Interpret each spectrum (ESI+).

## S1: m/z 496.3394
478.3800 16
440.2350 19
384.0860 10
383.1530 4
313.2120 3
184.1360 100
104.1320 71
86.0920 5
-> Ion formula probably C24H51NO7P+. RT = 28.5 min

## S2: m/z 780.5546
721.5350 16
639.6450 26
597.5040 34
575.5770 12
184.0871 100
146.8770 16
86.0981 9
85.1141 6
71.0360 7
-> Likely the lipid PC 36:4;O (C44H80NO9P, [M+H-H2O]+). RT = 28.5 min

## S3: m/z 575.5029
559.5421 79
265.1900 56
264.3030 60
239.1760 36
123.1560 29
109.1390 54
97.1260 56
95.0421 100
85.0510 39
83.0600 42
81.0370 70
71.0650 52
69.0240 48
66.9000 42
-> Ion formula C37H67O4+; adduct and structure open. A better scan would help confirm this. Some main peaks are unassigned, so the spectrum may be mixed. RT = 28.5 min

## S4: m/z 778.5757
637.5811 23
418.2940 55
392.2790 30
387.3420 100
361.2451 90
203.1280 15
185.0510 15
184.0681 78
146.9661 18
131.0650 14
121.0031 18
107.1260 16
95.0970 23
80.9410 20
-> Ion formula probably C45H81NO7P+. RT = 28.4 min

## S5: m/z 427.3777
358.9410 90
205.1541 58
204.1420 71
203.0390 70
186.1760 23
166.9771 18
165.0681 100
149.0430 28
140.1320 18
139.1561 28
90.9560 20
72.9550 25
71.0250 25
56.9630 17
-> Ion formula C26H51O4+; adduct and structure open. A better scan would help confirm this. Some main peaks are unassigned, so the spectrum may be mixed. RT = 28.5 min

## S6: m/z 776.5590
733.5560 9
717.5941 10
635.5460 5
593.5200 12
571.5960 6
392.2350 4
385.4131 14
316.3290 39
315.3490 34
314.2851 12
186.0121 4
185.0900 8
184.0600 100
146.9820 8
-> A weak lead: PE O-40:7, C45H78NO7P, [M+H]+. RT = 28.4 min.
Peak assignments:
  184.0600 C8H10NO4+

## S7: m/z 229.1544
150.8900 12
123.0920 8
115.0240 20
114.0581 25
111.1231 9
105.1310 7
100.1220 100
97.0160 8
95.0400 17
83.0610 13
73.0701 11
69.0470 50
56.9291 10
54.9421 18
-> Ion formula probably C11H21N2O3+. A better scan would help confirm this. Some main peaks are unassigned, so the spectrum may be mixed. RT = 28.5 min

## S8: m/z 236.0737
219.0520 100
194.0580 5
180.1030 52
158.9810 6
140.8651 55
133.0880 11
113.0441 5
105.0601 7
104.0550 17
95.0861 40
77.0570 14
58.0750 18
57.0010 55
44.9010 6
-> Ion formula probably C12H14NO2S+. A better scan would help confirm this. RT = 28.4 min

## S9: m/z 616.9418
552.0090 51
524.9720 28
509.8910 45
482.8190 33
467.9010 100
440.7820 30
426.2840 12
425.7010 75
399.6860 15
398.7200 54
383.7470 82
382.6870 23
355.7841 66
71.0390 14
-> Reads as inorganic or metal-containing ion. RT = 28.4 min

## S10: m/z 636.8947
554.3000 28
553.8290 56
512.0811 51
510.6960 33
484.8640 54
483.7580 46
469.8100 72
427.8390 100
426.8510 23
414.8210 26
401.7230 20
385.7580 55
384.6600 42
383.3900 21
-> Reads as inorganic or metal-containing ion. RT = 28.5 min

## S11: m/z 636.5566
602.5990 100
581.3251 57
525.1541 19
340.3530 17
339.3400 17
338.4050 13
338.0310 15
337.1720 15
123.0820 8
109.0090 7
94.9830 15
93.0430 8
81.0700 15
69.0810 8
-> Ion formula probably C39H74NO5+. Some main peaks are unassigned, so the spectrum may be mixed. RT = 28.5 min

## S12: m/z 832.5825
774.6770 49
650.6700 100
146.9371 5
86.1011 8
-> Ion formula probably C48H83NO8P+. A better scan would help confirm this. Some main peaks are unassigned, so the spectrum may be mixed. RT = 28.5 min

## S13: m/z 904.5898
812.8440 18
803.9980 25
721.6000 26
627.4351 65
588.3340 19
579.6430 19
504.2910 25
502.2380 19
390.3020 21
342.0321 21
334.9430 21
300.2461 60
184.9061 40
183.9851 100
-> Ion formula probably C47H87NO13P+. RT = 28.5 min

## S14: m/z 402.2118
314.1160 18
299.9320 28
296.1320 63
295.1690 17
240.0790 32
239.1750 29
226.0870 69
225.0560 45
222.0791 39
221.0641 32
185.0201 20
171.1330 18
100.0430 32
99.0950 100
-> Reads as siloxane background ion. A better scan would help confirm this. RT = 28.5 min

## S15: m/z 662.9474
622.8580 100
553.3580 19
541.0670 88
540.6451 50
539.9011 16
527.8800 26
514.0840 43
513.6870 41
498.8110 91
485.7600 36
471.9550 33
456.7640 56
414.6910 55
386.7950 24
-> Reads as inorganic or metal-containing ion. RT = 28.5 min

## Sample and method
Sample origin: Homo sapiens
Instrument: Orbitrap Eclipse
This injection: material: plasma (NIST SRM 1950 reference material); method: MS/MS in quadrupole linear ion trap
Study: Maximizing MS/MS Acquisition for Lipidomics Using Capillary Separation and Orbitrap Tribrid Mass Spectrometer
